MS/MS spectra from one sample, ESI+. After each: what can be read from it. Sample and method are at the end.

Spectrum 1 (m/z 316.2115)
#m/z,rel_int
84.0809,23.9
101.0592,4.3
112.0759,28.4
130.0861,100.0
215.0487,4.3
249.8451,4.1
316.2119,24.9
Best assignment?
C16H30NO5+; most likely C16H29NO5 as [M+H]+. No structure assigned. Eluted at 170 s.
Peaks: m/z 316.2119 C16H30NO5+ (precursor); m/z 130.0861 C6H12NO2+ (loss of C10H18O3); m/z 112.0759 C6H10NO+; m/z 101.0592 C5H9O2+; m/z 84.0809 C5H10N+

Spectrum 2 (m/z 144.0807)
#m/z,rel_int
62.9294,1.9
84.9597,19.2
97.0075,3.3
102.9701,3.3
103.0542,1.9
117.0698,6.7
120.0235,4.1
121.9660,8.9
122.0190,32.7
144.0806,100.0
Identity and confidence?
Ion formula C10H10N+; adduct and structure open. May be an in-source fragment. Eluted at 199 s.

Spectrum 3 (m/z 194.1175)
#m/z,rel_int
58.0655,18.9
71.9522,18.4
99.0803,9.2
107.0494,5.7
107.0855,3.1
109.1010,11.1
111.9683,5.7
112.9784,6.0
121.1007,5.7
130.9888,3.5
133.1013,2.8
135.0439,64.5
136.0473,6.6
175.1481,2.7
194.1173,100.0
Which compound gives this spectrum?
C11H16NO2+; most likely C11H16NO2 as [M]+. No structure assigned. Eluted at 177 s.
Possible structures for C11H16NO2 [M]+ (probability): (4-carboxyphenyl)methyl-trimethylazanium, C[N+](C)(C)Cc1ccc(C(=O)O)cc1 0.48; (3-carboxyphenyl)methyl-trimethylazanium, C[N+](C)(C)Cc1cccc(C(=O)O)c1 0.03; other 0.49
Peaks: m/z 194.1173 C11H16NO2+ (precursor); m/z 135.0439 C8H7O2+ (loss of C3H9N); m/z 133.1013 C10H13+ (loss of CH3NO2); m/z 121.1007 C9H13+ (loss of C2H3NO2); m/z 109.1010 C8H13+ (loss of C3H3NO2); m/z 107.0855 C8H11+ (loss of C3H5NO2); m/z 107.0494 C7H7O+ (loss of C4H9NO); m/z 99.0803 C6H11O+ (loss of C5H5NO); m/z 58.0655 C3H8N+ (loss of C8H8O2)

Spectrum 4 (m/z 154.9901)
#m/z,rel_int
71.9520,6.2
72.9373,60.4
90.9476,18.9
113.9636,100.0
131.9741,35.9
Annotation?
Reads as inorganic or metal-containing ion. Eluted at 197 s.

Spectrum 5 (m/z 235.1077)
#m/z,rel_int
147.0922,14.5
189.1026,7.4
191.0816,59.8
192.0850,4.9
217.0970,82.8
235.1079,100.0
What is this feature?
[M+H]+ of C12H14N2O3; best candidate, uncertain: 4-(2-hydroxyethyl)-6,7-dimethyl-1H-quinoxaline-2,3-dione, Cc1cc2[nH]c(=O)c(=O)n(CCO)c2cc1C. Eluted at 171 s.
Possible structures for C12H14N2O3 [M+H]+ (probability): 4-(2-hydroxyethyl)-6,7-dimethyl-1H-quinoxaline-2,3-dione, Cc1cc2[nH]c(=O)c(=O)n(CCO)c2cc1C 0.55; other 0.45
Peaks: m/z 235.1079 C12H15N2O3+ (precursor); m/z 217.0970 C12H13N2O2+ (loss of H2O); m/z 191.0816 C10H11N2O2+ (loss of C2H4O); m/z 189.1026 C11H13N2O+ (loss of CH2O2); m/z 147.0922 C9H11N2+ (loss of C3H4O3)

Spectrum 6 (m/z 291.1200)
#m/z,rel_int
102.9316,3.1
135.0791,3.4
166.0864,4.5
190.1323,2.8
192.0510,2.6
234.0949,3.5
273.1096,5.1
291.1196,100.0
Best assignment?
Ion formula C14H20NaO5+; adduct and structure open. A better scan would help confirm this. Eluted at 194 s.

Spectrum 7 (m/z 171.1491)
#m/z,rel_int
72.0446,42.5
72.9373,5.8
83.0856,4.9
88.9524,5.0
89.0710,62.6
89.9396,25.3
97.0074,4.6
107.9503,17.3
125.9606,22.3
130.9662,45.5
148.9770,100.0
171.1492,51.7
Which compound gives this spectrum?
Tentative composition C9H19N2O+. Much of the strong signal is not assigned to this ion. Eluted at 196 s.

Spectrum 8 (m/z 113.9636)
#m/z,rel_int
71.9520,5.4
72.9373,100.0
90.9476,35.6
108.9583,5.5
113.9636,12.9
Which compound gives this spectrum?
Reads as iron adduct ion (FeC2H4NO+). Eluted at 195 s.

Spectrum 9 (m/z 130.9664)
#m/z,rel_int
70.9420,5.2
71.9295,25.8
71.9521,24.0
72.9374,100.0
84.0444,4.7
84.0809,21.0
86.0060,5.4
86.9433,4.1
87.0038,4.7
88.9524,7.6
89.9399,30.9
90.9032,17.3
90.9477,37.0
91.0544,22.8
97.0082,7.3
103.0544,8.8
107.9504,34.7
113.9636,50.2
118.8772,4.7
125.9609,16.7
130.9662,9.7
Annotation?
Reads as inorganic or metal-containing ion. Eluted at 182 s.

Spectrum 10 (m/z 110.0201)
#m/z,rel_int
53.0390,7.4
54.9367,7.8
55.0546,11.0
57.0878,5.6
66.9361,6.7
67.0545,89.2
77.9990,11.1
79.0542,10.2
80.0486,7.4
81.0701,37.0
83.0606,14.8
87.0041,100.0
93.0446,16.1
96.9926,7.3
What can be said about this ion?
Reads as magnesium adduct ion (MgC2H4N3O+). A better scan would help confirm this. Eluted at 180 s.

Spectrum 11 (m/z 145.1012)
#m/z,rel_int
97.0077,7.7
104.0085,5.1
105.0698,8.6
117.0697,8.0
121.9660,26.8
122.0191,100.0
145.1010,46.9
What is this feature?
Ion formula C11H13+; adduct and structure open. A better scan would help confirm this. Much of the strong signal is not assigned to this ion. Eluted at 178 s.

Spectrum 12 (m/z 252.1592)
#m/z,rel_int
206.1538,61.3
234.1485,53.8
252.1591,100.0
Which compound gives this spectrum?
[M+H]+ of C14H21NO3; best candidate, uncertain: CC(C)C(NC(C)C(O)c1ccccc1)C(=O)O. Likely class: Carboxylic acids and derivatives. Eluted at 182 s.
Possible structures for C14H21NO3 [M+H]+ (probability): CC(C)C(NC(C)C(O)c1ccccc1)C(=O)O 0.61; other 0.39
Peaks: m/z 252.1591 C14H22NO3+ (precursor); m/z 234.1485 C14H20NO2+ (loss of H2O); m/z 206.1538 C13H20NO+ (loss of CH2O2)

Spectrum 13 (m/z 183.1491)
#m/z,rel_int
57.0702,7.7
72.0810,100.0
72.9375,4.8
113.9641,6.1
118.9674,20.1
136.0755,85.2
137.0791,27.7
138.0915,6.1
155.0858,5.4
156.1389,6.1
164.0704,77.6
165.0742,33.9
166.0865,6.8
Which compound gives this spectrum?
Ion formula C10H19N2O+; adduct and structure open. Much of the strong signal is not assigned to this ion. Eluted at 200 s.

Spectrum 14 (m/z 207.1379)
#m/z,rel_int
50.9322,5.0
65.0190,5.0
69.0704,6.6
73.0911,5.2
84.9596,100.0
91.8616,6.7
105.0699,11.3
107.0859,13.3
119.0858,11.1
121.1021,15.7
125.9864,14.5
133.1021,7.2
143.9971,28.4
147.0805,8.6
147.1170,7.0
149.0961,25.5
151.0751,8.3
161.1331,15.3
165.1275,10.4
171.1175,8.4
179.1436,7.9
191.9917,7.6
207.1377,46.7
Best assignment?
Tentative composition C13H19O2+. Eluted at 190 s.

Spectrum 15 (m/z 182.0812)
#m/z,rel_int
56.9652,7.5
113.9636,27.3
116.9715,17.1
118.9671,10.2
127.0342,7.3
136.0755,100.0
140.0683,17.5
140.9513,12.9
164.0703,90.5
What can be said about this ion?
C9H12NO3+; most likely C9H11NO3 as [M+H]+. No structure assigned. Eluted at 188 s.
Possible structures for C9H11NO3 [M+H]+ (probability): Tyrosine, NC(Cc1ccc(O)cc1)C(=O)O 0.13; other 0.87
Peaks: m/z 164.0703 C9H10NO2+ (loss of H2O); m/z 136.0755 C8H10NO+ (loss of CH2O2)

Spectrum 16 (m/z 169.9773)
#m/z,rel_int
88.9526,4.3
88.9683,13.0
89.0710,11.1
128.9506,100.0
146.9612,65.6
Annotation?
Reads as inorganic or metal-containing ion. Eluted at 184 s.

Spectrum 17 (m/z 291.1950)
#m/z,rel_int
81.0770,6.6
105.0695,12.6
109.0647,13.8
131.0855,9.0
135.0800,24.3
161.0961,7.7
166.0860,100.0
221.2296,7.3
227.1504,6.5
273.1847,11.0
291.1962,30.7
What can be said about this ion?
Tentative composition C18H27O3+. Much of the strong signal is not assigned to this ion. Eluted at 183 s.

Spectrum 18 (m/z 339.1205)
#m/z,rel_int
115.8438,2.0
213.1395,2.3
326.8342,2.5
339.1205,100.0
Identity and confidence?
Ion formula C18H20NaO5+; adduct and structure open. This ion alone may not settle the call. Eluted at 194 s.

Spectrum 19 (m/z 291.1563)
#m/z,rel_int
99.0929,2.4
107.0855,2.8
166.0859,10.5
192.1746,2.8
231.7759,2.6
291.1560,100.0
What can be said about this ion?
Tentative composition C15H24NaO4+. A better scan would help confirm this. Eluted at 189 s.

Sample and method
Organism or sample type: Rattus norvegicus
Mass spectrometer: Q Exactive
Material: cecum
Extract: 50% MeOH
Setting: site MI
Method: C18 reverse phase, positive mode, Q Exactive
Study: CMI - SEED - Cecum Metabolomics
MassIVE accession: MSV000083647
